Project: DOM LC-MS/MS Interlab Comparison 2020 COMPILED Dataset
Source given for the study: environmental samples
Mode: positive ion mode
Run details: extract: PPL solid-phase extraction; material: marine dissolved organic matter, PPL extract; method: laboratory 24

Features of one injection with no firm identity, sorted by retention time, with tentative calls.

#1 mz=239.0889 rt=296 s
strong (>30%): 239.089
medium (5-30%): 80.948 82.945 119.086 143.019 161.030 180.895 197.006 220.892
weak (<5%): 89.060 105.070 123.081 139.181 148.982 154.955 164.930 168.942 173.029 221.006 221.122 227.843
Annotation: Best ion formula, uncertain: C10H16NaO5+. Another ion of the same compound would help confirm this.

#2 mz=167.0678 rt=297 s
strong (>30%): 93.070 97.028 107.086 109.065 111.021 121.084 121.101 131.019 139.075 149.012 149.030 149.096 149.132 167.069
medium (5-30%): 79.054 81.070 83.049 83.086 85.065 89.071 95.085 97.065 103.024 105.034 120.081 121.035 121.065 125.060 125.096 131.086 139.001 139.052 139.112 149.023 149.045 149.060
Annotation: Small ions: 125.060 C7H9O2+, 97.065 C6H9O+, 97.028 C5H5O2+, 95.085 C7H11+, 89.071 C3H9N2O+, 85.065 C5H9O+, 83.086 C6H11+, 83.049 C5H7O+, 81.070 C6H9+.

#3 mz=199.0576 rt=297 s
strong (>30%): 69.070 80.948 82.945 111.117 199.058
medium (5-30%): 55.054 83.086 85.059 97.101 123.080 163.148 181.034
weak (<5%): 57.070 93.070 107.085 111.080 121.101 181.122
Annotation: Best ion formula, uncertain: C7H12NaO5+. Much of the strong signal is not assigned to this ion.

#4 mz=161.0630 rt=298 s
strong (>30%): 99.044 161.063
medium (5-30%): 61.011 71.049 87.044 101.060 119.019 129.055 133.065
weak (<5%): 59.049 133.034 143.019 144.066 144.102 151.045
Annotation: Best ion formula, uncertain: C7H13O2S+. This spectrum alone may not be enough to confirm it. (p = 0.70).
Peak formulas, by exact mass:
- 59.049 = C3H7O+
- 61.011 = C2H5S+
- 71.049 = C4H7O+ (loss of C3H6OS)
- 87.044 = C4H7O2+ (loss of C3H6S)
- 99.044 = C5H7O2+ (loss of C2H6S)
- 101.060 = C5H9O2+ (loss of C2H4S)
- 161.063 = C7H13O2S+ precursor

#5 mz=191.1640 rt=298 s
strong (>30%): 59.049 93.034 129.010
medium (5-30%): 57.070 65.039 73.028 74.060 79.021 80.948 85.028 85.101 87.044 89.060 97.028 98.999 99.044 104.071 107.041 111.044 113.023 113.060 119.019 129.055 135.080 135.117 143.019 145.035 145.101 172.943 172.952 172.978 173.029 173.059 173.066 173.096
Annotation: Best ion formula, uncertain: C10H23O3+.

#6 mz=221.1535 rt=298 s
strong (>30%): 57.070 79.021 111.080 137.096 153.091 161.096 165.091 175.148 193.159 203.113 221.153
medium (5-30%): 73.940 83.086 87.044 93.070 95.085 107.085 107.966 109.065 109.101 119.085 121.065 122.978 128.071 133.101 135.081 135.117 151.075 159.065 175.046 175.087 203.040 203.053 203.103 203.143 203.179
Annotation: Composition C14H21O2+; not identified further. (p = 1.00).
Peak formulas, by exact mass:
- 57.070 = C4H9+
- 83.086 = C6H11+
- 87.044 = C4H7O2+
- 93.070 = C7H9+
- 95.085 = C7H11+
- 107.085 = C8H11+
- 109.065 = C7H9O+
- 109.101 = C8H13+
- 111.080 = C7H11O+
- 119.085 = C9H11+
- 121.065 = C8H9O+
- 133.101 = C10H13+ (loss of C4H8O2)
- 135.081 = C9H11O+ (loss of C5H10O)
- 135.117 = C10H15+ (loss of C4H6O2)
- 137.096 = C9H13O+ (loss of C5H8O)
- 151.075 = C9H11O2+ (loss of C5H10)
- 153.091 = C9H13O2+ (loss of C5H8)
- 161.096 = C11H13O+ (loss of C3H8O)
- 165.091 = C10H13O2+ (loss of C4H8)
- 175.148 = C13H19+ (loss of CH2O2)
- 193.159 = C13H21O+ (loss of CO)
- 203.143 = C14H19O+ (loss of H2O)
- 221.153 = C14H21O2+ precursor

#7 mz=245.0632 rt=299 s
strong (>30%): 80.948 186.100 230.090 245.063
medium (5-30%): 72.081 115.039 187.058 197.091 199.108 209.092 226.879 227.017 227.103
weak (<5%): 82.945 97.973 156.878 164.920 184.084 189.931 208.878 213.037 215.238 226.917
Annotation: Small ions: 115.039 C5H7O3+.

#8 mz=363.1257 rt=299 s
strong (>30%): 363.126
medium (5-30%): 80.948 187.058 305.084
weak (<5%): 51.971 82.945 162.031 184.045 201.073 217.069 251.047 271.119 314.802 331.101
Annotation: C13H24NaO10+; most likely C13H24O10 as [M+Na]+. No structure assigned. (p = 0.94).
Peak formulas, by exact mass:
- 162.031 = C9H6O3+•
- 187.058 = C6H12NaO5+
- 201.073 = C7H14NaO5+
- 217.069 = C7H14NaO6+
- 305.084 = C10H18NaO9+ (loss of C3H6O)
- 331.101 = C12H20NaO9+ (loss of CH4O)
- 363.126 = C13H24NaO10+ precursor

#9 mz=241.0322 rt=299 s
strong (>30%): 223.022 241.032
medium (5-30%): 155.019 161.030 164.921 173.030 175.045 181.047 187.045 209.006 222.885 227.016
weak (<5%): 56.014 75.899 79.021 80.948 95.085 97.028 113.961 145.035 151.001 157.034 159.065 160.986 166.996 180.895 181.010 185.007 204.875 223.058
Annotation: Losses from the precursor: H2O to 223.022, CH4O to 209.006. Small ions: 97.028 C5H5O2+.

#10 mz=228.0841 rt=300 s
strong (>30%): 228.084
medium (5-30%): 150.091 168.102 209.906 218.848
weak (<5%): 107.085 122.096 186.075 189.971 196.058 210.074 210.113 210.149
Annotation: Best ion formula, uncertain: C8H15NNaO5+. This spectrum alone may not be enough to confirm it.

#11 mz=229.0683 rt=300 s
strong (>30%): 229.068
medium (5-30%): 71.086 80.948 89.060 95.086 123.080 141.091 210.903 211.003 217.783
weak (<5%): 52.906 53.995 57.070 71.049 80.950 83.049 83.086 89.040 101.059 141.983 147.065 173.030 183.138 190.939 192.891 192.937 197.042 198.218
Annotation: Composition C8H14NaO6+; not identified further. A better scan would help confirm this.

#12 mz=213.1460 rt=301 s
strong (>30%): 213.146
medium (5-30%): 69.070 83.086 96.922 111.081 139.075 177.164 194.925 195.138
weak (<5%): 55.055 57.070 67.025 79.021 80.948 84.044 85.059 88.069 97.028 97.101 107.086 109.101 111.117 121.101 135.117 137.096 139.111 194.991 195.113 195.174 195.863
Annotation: Composition C10H22NaO3+; not identified further. Another ion of the same compound would help confirm this.

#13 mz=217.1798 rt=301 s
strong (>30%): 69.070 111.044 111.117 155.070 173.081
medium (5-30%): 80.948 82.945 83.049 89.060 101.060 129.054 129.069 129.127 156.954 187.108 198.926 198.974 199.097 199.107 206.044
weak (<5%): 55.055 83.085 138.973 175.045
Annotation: C12H25O3+; most likely C12H24O3 as [M+H]+. No structure assigned.

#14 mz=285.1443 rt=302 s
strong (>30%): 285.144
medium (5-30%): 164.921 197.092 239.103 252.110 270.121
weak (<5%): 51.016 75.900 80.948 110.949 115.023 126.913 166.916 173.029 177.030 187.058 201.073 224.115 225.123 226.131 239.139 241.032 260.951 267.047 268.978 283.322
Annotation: Tentatively Palythene, CC=CNC1=C(OC)C(=NCC(=O)O)CC(O)(CO)C1 (C13H20N2O5, [M+H]+).

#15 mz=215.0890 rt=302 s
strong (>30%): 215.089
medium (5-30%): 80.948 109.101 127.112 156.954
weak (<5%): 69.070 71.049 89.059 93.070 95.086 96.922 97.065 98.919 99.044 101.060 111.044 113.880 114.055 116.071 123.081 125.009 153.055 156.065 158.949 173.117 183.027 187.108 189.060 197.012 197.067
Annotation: Best ion formula, uncertain: C8H16NaO5+. This spectrum alone may not be enough to confirm it. (p = 0.74).
Peak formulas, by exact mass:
- 69.070 = C5H9+
- 71.049 = C4H7O+
- 89.059 = C4H9O2+
- 93.070 = C7H9+
- 95.086 = C7H11+
- 97.065 = C6H9O+
- 99.044 = C5H7O2+
- 101.060 = C5H9O2+
- 111.044 = C6H7O2+
- 123.081 = C8H11O+ (loss of H5NaO4)
- 215.089 = C8H16NaO5+ precursor

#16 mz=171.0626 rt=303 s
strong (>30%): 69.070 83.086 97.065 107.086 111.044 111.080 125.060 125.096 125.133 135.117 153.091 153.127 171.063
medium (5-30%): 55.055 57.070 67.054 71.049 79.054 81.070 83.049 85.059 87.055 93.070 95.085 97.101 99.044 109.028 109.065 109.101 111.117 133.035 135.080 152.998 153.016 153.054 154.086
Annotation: C6H12NaO4+; most likely C6H12O4 as [M+Na]+. No structure assigned.
